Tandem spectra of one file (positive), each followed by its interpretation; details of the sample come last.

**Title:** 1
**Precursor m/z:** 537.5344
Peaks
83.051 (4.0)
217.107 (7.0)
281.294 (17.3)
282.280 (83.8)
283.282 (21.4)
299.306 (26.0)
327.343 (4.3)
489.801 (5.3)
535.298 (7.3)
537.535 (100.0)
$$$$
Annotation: Composition C34H69N2O2+; not identified further. A better scan would help confirm this. tR 619 s.

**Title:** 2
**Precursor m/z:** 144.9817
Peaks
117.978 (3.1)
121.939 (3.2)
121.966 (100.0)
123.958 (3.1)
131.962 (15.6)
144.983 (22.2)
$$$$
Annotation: Likely inorganic or metal-containing ion. Confidence 0.80. tR 627 s.

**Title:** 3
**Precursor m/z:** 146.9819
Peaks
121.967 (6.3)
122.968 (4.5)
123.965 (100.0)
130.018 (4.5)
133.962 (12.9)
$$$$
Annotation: Likely inorganic or metal-containing ion. Confidence 0.80. tR 620 s.

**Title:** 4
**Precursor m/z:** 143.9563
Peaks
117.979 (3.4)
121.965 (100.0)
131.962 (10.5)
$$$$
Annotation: Likely inorganic or metal-containing ion. A better scan would help confirm this. Confidence 0.59. tR 625 s.

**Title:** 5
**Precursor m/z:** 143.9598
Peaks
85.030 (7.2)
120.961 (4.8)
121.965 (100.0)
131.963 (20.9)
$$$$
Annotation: Likely inorganic or metal-containing ion. A better scan would help confirm this. Confidence 0.78. tR 630 s.
